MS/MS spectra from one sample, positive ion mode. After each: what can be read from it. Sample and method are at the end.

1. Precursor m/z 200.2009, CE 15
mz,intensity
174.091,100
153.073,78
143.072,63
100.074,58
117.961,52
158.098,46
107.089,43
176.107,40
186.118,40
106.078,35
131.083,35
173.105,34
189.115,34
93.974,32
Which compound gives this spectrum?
Formula: undetermined. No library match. Observed at 8.4 min.

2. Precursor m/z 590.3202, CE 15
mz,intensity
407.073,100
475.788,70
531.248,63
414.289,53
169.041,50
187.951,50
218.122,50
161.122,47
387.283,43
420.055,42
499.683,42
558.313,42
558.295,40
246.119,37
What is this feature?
Neutral losses: CH4O to 558.295, C3H9N to 531.248, C6H8O6 to 414.289. Composition C30H50NNaO7P+; not identified further. This ion alone may not settle the call. Observed at 8.4 min.

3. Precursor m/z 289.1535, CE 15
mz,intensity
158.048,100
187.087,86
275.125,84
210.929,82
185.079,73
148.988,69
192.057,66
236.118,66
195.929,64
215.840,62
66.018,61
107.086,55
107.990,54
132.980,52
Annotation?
Formula: undetermined. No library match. Observed at 8.5 min.

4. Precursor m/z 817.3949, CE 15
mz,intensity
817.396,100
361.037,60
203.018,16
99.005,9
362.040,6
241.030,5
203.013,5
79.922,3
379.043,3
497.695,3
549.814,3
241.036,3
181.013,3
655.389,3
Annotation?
Fragments: 241.036 C10H9O7+, 181.013 C8H5O5+, 99.005 C2H4NaO3+. C41H62NaO15+; most likely C41H62O15 as [M+Na]+. No structure assigned. (p = 0.74). Observed at 8.5 min.
Chance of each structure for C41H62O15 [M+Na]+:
Betavulgaroside IV, CC1(C)CCC2(C(=O)O)CCC3(C)C(=CCC4C5(C)CCC(OC6OC(C(=O)O)C(O)C(OC(OCC(=O)O)C(O)C(=O)O)C6O)C(C)(C)C5CCC43C)C2C1: 0.40
not listed: 0.60

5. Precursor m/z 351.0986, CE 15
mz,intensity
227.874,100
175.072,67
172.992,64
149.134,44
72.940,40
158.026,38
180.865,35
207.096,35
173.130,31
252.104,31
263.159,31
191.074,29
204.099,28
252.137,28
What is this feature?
Formula: undetermined. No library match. Observed at 8.7 min.

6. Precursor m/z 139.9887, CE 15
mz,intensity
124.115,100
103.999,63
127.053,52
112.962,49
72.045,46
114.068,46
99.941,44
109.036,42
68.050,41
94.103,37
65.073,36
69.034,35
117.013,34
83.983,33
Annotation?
Formula: undetermined. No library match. Observed at 8.9 min.

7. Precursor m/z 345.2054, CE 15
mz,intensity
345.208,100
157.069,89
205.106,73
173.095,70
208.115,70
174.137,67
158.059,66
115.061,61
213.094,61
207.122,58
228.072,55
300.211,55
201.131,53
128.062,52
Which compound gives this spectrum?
Composition C21H29O4+; not identified further. A better scan would help confirm this. Some main peaks are unassigned, so the spectrum may be mixed. Observed at 8.9 min.

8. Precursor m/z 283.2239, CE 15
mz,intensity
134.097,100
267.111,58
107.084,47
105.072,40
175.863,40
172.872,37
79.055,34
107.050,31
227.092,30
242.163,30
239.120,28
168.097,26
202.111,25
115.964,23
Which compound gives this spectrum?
Formula: undetermined. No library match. Observed at 9.0 min.

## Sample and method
Acquired on: Waters SYNAPT G2-S
